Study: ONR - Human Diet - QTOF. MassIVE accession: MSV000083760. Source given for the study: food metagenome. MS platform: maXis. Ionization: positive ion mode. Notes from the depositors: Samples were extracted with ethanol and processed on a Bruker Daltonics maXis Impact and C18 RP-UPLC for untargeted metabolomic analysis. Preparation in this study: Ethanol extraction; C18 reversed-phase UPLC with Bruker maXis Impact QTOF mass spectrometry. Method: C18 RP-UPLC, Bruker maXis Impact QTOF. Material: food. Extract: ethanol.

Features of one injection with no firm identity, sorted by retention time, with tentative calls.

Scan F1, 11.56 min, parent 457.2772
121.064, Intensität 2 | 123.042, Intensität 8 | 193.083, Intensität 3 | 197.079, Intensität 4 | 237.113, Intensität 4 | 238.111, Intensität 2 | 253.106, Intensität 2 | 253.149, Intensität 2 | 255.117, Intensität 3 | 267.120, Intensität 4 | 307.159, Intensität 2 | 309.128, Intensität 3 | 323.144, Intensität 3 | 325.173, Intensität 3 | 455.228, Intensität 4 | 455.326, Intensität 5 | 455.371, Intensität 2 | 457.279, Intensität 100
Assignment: Best ion formula, uncertain: C22H42NaO8+. This scan alone may not settle the call.

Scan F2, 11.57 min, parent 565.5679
264.269, Intensität 5 C18H34N+ | 281.296, Intensität 20 C18H37N2+ | 282.280, Intensität 100 C18H36NO+ | 283.284, Intensität 20 | 299.307, Intensität 22 C18H39N2O+ | 309.326, Intensität 15 C20H41N2+ | 310.313, Intensität 84 | 311.315, Intensität 24 | 327.337, Intensität 19 C20H43N2O+ | 453.396, Intensität 5 | 562.397, Intensität 4 | 562.457, Intensität 6 | 563.380, Intensität 10 | 563.428, Intensität 36 | 565.565, Intensität 9 precursor
Assignment: Best ion formula, uncertain: C36H73N2O2+.
Ranked candidates for C36H72N2O2 [M+H]+: N-[2-(hexadecanoylamino)ethyl]octadecanamide, CCCCCCCCCCCCCCCCCC(=O)NCCNC(=O)CCCCCCCCCCCCCCC, p=0.23 | N-[4-(hexadecanoylamino)butyl]hexadecanamide, CCCCCCCCCCCCCCCC(=O)NCCCCNC(=O)CCCCCCCCCCCCCCC, p=0.05 | none of these, p=0.72

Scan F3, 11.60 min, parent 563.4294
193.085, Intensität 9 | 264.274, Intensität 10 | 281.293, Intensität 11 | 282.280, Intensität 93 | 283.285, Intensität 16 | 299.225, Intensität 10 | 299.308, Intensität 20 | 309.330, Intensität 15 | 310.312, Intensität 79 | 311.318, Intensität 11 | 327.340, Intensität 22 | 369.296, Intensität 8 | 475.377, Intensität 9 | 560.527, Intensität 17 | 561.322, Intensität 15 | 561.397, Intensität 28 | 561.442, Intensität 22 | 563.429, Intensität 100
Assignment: Best ion formula, uncertain: C32H60NaO6+. This scan alone may not settle the call. Much of the strong signal is not assigned to this ion.

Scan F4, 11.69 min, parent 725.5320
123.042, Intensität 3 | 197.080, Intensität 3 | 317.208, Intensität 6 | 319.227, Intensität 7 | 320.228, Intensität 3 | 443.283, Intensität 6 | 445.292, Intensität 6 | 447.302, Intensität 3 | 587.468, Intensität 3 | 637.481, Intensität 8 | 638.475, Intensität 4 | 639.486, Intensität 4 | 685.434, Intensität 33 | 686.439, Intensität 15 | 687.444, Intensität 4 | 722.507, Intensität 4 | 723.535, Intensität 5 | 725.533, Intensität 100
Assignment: Best ion formula, uncertain: C43H74NaO7+. This scan alone may not settle the call.

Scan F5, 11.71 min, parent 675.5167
263.161, Intensität 2 C14H24NaO3+ | 291.192, Intensität 2 | 293.209, Intensität 12 C16H30NaO3+ | 294.217, Intensität 2 | 321.242, Intensität 12 C18H34NaO3+ | 322.247, Intensität 4 | 355.282, Intensität 2 C19H40NaO4+ | 383.316, Intensität 4 C23H43O4+ | 419.275, Intensität 3 | 447.308, Intensität 8 C25H44NaO5+ | 448.305, Intensität 2 | 559.431, Intensität 5 | 560.437, Intensität 2 | 587.465, Intensität 6 C35H64NaO5+ (C4H8O2 lost) | 588.466, Intensität 3 | 673.384, Intensität 3 | 673.501, Intensität 21 | 675.518, Intensität 100 precursor
Assignment: The ion is C39H72NaO7+.

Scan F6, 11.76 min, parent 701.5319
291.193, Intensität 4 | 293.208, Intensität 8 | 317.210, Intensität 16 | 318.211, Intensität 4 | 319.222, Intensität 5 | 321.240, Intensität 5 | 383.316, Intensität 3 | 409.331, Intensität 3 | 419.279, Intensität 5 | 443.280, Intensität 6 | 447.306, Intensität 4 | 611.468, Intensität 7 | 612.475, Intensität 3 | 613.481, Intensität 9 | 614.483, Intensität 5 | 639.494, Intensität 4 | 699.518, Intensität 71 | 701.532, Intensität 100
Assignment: Best ion formula, uncertain: C41H74NaO7+. This scan alone may not settle the call.

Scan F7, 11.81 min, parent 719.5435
181.047, Intensität 16 C7H10NaO4+ | 209.079, Intensität 67 C9H14NaO4+ | 268.091, Intensität 23 | 281.100, Intensität 37 C12H18NaO6+ | 293.173, Intensität 39 C15H26NaO4+ | 365.196, Intensität 17 C20H29O6+ | 377.268, Intensität 25 | 383.317, Intensität 21 C23H43O4+ | 405.298, Intensität 53 C23H42NaO4+ | 464.311, Intensität 19 | 477.319, Intensität 38 C26H46NaO6+ | 505.352, Intensität 15 C28H50NaO6+ | 547.398, Intensität 18 C31H56NaO6+ | 589.408, Intensität 94 C33H58NaO7+ | 590.411, Intensität 39 | 617.441, Intensität 15 C35H62NaO7+ | 701.531, Intensität 27 C41H74NaO7+ (H2O lost) | 719.544, Intensität 100 precursor
Assignment: Best ion formula, uncertain: C41H76NaO8+.

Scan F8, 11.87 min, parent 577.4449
95.086, Intensität 3 C7H11+ | 99.081, Intensität 5 C6H11O+ | 127.113, Intensität 2 | 155.143, Intensität 3 C10H19O+ | 299.224, Intensität 4 | 321.204, Intensität 4 C17H30NaO4+ | 327.255, Intensität 11 | 349.237, Intensität 5 | 383.316, Intensität 6 C23H43O4+ | 405.299, Intensität 3 C23H42NaO4+ | 411.347, Intensität 5 C25H47O4+ | 433.329, Intensität 3 C25H46NaO4+ | 439.378, Intensität 10 | 440.382, Intensität 4 | 461.361, Intensität 6 C27H50NaO4+ | 462.366, Intensität 3 | 575.410, Intensität 6 | 577.443, Intensität 100 precursor
Assignment: The ion is C33H62NaO6+. Likely class: Glycerolipids.

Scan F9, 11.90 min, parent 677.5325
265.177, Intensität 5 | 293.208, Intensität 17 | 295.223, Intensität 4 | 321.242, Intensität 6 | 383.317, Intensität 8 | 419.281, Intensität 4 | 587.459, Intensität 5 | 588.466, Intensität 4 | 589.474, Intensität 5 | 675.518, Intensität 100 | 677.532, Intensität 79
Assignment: Best ion formula, uncertain: C39H74NaO7+.

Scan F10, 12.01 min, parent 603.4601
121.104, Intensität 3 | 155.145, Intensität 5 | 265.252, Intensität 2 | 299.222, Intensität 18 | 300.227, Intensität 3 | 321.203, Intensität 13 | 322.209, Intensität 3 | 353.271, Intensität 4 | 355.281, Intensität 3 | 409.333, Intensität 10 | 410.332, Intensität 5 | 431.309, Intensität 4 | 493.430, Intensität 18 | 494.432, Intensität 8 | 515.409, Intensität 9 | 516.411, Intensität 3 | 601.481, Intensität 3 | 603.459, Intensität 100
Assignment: The ion is C35H64NaO6+.

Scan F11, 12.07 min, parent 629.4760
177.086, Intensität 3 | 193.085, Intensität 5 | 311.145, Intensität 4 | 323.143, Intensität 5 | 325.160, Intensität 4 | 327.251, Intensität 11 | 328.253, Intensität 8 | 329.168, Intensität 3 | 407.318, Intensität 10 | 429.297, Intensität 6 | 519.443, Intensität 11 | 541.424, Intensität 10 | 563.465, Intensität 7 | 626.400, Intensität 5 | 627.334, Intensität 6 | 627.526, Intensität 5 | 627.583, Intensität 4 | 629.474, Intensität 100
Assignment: Best ion formula, uncertain: C37H66NaO6+. This scan alone may not settle the call.

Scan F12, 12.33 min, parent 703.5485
293.209, Intensität 9 C16H30NaO3+ | 294.212, Intensität 2 | 321.241, Intensität 14 C18H34NaO3+ | 322.243, Intensität 1 | 383.315, Intensität 3 C23H43O4+ | 411.345, Intensität 3 C23H48NaO4+ | 447.306, Intensität 9 | 448.313, Intensität 3 | 475.341, Intensität 1 C27H48NaO5+ | 587.465, Intensität 5 C35H64NaO5+ | 588.471, Intensität 2 | 615.493, Intensität 5 | 616.502, Intensität 2 | 617.505, Intensität 1 | 641.510, Intensität 2 | 701.440, Intensität 1 | 701.533, Intensität 6 | 703.548, Intensität 100 precursor
Assignment: Best ion formula, uncertain: C41H76NaO7+.

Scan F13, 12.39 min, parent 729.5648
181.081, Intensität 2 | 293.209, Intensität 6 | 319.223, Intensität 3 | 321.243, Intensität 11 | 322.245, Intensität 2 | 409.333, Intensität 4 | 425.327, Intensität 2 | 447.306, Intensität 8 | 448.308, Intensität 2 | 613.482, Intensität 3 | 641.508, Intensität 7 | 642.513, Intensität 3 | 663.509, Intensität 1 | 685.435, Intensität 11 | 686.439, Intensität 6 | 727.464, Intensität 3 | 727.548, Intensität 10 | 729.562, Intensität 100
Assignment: Best ion formula, uncertain: C43H78NaO7+.

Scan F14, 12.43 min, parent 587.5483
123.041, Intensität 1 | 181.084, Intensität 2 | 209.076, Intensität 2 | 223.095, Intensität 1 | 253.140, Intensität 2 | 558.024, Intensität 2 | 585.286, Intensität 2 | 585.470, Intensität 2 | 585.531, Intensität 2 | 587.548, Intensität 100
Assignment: The ion is C36H72N2NaO2+. Another ion of the same compound would help confirm this.

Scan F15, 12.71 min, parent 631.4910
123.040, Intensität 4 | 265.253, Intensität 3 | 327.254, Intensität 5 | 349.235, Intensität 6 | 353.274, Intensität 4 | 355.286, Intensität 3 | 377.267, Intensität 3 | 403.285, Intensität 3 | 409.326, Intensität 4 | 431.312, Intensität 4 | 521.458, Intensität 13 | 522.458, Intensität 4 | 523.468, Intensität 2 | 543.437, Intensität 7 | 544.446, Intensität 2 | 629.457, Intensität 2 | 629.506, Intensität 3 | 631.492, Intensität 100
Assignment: C37H68NaO6+; most likely C37H68O6 as [M+Na]+. No structure assigned.
